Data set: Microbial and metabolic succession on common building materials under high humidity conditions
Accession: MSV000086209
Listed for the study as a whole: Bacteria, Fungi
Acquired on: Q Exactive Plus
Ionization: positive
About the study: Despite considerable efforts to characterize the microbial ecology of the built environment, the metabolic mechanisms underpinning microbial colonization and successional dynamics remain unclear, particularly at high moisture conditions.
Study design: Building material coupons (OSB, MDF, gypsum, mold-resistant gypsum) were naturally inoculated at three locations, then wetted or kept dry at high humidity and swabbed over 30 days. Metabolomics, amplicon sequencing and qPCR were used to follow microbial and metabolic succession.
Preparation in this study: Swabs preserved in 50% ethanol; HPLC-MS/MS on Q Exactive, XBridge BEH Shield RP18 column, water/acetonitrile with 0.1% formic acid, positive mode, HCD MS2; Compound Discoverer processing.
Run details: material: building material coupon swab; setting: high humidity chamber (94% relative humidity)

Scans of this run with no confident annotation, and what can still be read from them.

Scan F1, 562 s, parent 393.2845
136.0523 / 12
149.0230 / 163 (C8H5O3+)
150.0267 / 27
155.0097 / 14
214.0836 / 14
253.1952 / 19
254.9866 / 13
346.2871 / 12
376.2581 / 999 (C21H34N3O3+ (NH3 lost))
377.2607 / 156
ID: Tentative composition C21H37N4O3+.
Candidates for C21H33N3O3 [M+NH4]+, with the chance of each: CC(C)(C)C(=O)Nc1cc(NC(=O)C(C)(C)C)cc(NC(=O)C(C)(C)C)c1 0.25; something else 0.75

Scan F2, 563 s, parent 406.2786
57.0705 / 247 (C4H9+)
97.1015 / 192 (C7H13+)
109.1010 / 118 (C8H13+)
125.0957 / 447 (C8H13O+)
171.1011 / 599 (C9H15O3+)
189.1117 / 413 (C9H17O4+)
201.1480 / 944 (C11H21O3+)
227.1269 / 999
245.1374 / 619 (C12H21O5+)
371.2426 / 397 (C20H35O6+ (H2O + NH3 lost))
ID: Composition C20H40NO7+; not identified further. Likely class: Glycerolipids.

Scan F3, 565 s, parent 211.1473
59.0496 / 40
89.0600 / 130
105.0338 / 170
109.1014 / 37
141.0695 / 40
149.0594 / 236
155.0850 / 999 (C12H11+ (C4H8 lost))
156.0884 / 71
169.1011 / 138 (C13H13+ (C3H6 lost))
211.1475 / 347 (C16H19+ precursor)
ID: Tentative composition C16H19+.

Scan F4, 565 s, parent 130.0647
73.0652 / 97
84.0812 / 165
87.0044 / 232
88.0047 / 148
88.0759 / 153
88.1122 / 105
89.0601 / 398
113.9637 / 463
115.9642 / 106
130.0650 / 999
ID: Tentative composition C9H8N+. This spectrum alone may not be enough to confirm it. Much of the strong signal is not assigned to this ion.

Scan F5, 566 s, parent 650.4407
159.1166 / 46 (C12H15+)
187.1118 / 34
197.1320 / 16
211.1474 / 156 (C16H19+)
253.1942 / 944 (C19H25+)
254.1969 / 93
281.1889 / 98 (C20H25O+)
299.1994 / 999 (C20H27O2+)
300.2025 / 112
315.1942 / 106 (C20H27O3+)
ID: Ion C40H60NO6+, likely [M+NH4]+ of C40H56O6; structure open.

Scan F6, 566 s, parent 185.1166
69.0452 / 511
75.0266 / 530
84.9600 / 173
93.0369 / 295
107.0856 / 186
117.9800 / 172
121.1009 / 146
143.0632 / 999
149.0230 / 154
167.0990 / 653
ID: Losses from the precursor: CH2O2 + H2O to 121.1009. Low-mass fragments fit 121.1009 C9H13+, 107.0856 C8H11+.

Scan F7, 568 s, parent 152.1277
59.0498 / 257 (C3H7O+ (C3H11NO2 lost))
73.0653 / 999 (C4H9O+ (piece *CCOCC))
88.0045 / 222
89.0601 / 502 (C4H9O2+ (C2H9NO lost))
93.0703 / 70
97.0097 / 130
115.9641 / 170
117.0909 / 172 (C6H13O2+ (H2O + NH3 lost))
133.9747 / 86
135.1014 / 396 (C6H15O3+ (NH3 lost))
ID: [M+NH4]+ of C6H14O3, probably 2-(2-Ethoxyethoxy)ethanol, CCOCCOCCO. Likely class: Organooxygen compounds.
Candidates for C6H14O3 [M+NH4]+, with the chance of each: 2-(2-Ethoxyethoxy)ethanol, CCOCCOCCO 0.76; something else 0.24

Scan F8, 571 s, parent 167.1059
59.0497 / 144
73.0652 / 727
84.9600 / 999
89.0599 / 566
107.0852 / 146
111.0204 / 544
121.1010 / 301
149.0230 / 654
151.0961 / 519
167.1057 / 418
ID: Tentative composition C10H15O2+. Much of the strong signal is not assigned to this ion.

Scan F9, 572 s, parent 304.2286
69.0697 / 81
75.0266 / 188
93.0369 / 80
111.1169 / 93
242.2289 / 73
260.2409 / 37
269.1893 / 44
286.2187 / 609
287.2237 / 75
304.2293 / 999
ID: Candidate ion formulas, none certain: C16H34NO2S+ (score 0.31, explains 69%). Losses from the precursor: H2O to 286.2187. Low-mass fragments fit 111.1169 C8H15+, 69.0697 C5H9+.

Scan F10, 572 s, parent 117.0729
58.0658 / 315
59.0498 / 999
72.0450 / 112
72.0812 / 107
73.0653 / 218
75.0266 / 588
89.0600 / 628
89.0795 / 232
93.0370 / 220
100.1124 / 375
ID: Losses from the precursor: C3H6 to 75.0266.

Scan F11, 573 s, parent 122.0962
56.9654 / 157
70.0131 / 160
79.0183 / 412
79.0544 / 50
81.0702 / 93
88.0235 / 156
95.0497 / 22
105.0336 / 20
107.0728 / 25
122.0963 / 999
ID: Composition C8H12N+; not identified further. A better scan would help confirm this.

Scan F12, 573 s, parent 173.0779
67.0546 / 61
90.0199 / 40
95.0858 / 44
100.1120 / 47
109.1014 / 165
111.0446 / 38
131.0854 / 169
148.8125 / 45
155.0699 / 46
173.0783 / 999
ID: Tentative composition C6H14NaO4+. A better scan would help confirm this.

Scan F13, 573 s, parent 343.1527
95.0859 / 112 (C7H11+)
105.0337 / 104 (C7H5O+)
109.1014 / 262 (C8H13+)
131.0853 / 121 (C10H11+)
133.1008 / 553 (C10H13+)
163.0753 / 116 (C10H11O2+)
173.1319 / 999 (C13H17+)
174.1359 / 258
287.1639 / 259 (C18H23O3+ (C2O2 lost))
301.1418 / 386 (C18H21O4+ (C2H2O lost))
ID: Tentative composition C20H23O5+.

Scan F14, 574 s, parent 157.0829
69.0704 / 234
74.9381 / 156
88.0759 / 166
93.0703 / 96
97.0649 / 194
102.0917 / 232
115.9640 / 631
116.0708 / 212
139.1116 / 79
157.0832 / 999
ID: Tentative composition C6H14NaO3+. Another ion of the same compound would help confirm this.

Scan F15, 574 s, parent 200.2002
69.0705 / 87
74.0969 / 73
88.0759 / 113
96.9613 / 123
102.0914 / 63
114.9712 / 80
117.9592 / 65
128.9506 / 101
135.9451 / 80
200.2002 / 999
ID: Ion C12H26NO+, likely [M+H]+ of C12H25NO; structure open.

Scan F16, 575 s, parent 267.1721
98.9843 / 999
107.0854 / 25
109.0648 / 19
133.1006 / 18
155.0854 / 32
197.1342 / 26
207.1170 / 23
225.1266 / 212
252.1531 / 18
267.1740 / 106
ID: Tentative composition C19H23O+. A better scan would help confirm this. Much of the strong signal is not assigned to this ion.

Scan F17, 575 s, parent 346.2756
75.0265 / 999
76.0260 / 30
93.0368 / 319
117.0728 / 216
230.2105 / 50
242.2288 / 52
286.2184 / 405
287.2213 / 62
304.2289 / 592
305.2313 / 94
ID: Candidate ion formulas, none certain: C19H40NO2S+ (score 0.16, explains 81%). Losses from the precursor: C3H6 to 304.2289.

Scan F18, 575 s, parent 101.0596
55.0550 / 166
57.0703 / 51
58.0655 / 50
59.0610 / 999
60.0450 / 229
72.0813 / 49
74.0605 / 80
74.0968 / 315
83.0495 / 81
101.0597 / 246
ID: Composition C5H9O2+; not identified further. Much of the strong signal is not assigned to this ion.

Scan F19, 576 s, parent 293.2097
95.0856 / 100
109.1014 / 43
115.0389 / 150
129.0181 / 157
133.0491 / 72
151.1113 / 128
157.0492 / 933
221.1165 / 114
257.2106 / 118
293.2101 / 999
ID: Tentative composition C18H29O3+. A better scan would help confirm this.

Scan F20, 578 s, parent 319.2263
109.1012 / 458 (C8H13+)
133.1009 / 463 (C10H13+)
147.1163 / 384 (C11H15+)
159.1162 / 539 (C12H15+)
173.1320 / 461 (C13H17+)
209.1316 / 325
255.2098 / 999 (C19H27+ (CH2O2 + H2O lost))
256.2125 / 321
272.2081 / 892
301.2150 / 497 (C20H29O2+ (H2O lost))
ID: Ion C20H31O3+, likely [M+H]+ of C20H30O3; structure open.

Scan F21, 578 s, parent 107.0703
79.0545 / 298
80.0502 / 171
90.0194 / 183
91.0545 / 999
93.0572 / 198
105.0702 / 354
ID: Composition C4H11O3+; not identified further. A better scan would help confirm this. Much of the strong signal is not assigned to this ion.

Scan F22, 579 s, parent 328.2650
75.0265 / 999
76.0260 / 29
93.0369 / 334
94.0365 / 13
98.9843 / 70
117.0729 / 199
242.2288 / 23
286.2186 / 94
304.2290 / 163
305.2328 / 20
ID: Candidate ion formulas, none certain: C19H38NOS+ (score 0.17, explains 66%).

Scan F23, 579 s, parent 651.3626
187.1117 / 68 (C13H15O+)
255.2101 / 206 (C19H27+)
265.1943 / 106 (C20H25+)
283.2050 / 80 (C20H27O+)
301.2152 / 327
302.2184 / 74
315.1944 / 323
316.1974 / 89
337.1757 / 999 (C20H26NaO3+)
338.1790 / 103
ID: Tentative composition C40H52NaO6+.

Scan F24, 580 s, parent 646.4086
187.1113 / 199 (C13H15O+)
188.1146 / 13
269.1893 / 26
315.1945 / 999 (C20H27O3+)
316.1978 / 111
ID: [2M+NH4]+ of C20H26O3; a weak lead is CC(C)c1ccc2c(c1)C(=O)CC1C(C)(C(=O)O)CCCC21C or something close to it. Another ion of the same compound would help confirm this.

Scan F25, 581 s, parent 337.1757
133.1008 / 435 (C10H13+)
159.1163 / 963 (C12H15+)
173.1319 / 659 (C13H17+)
209.1321 / 731 (C16H17+)
213.1629 / 425 (C16H21+)
223.1475 / 376 (C17H19+)
255.2098 / 997
265.1941 / 872
266.1977 / 326
337.1755 / 999 (C20H26NaO3+ precursor)
ID: Composition C20H26NaO3+; not identified further. Likely class: Prenol lipids. Another ion of the same compound would help confirm this.

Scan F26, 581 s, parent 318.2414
109.1011 / 276 (C8H13+)
149.0957 / 255 (C10H13O+)
187.1110 / 459 (C13H15O+)
188.1145 / 757
189.1170 / 739
253.1942 / 312 (C19H25+ (CH7NO2 lost))
255.2097 / 412 (C19H27+ (CH5NO2 lost))
271.2045 / 999 (C19H27O+ (CH5NO lost))
272.2080 / 388
301.2153 / 251 (C20H29O2+ (NH3 lost))
ID: Ion C20H32NO2+, likely [M+NH4]+ of C20H28O2; structure open.
Candidates for C20H28O2 [M+NH4]+, with the chance of each: dehydroabietic acid, CC(C)c1ccc2c(c1)CCC1C(C)(C(=O)O)CCCC21C 0.22; something else 0.78

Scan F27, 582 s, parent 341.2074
61.0379 / 66
95.0854 / 71 (C7H11+)
96.1120 / 58
147.8708 / 84
173.1326 / 123 (C13H17+)
253.1949 / 87 (C19H25+ (CH5NaO3 lost))
301.1406 / 169
323.1982 / 440 (C20H28NaO2+ (H2O lost))
341.2062 / 999 (C20H30NaO3+ precursor)
ID: Tentative composition C20H30NaO3+.

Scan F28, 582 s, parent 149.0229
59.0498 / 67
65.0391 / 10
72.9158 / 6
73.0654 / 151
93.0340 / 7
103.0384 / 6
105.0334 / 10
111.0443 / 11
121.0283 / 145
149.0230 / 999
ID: Composition C8H5O3+; not identified further. May be an in-source fragment.

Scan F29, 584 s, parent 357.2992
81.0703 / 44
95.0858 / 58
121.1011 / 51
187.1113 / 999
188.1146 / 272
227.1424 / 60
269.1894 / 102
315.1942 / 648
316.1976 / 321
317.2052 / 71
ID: Tentative composition C21H41O4+. Much of the strong signal is not assigned to this ion.

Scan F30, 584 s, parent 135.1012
55.0548 / 13
59.0499 / 52 (C3H7O+ (C3H8O2 lost))
73.0653 / 999 (C4H9O+ (piece *CCOCC))
74.0686 / 34
89.0601 / 187 (C4H9O2+ (C2H6O lost))
107.0863 / 10
117.0910 / 14
135.1015 / 10 (C6H15O3+ precursor)
ID: [M+H]+ of C6H14O3, probably 2-(2-Ethoxyethoxy)ethanol, CCOCCOCCO. Likely class: Organooxygen compounds.
Candidates for C6H14O3 [M+H]+, with the chance of each: 2-(2-Ethoxyethoxy)ethanol, CCOCCOCCO 0.80; something else 0.20
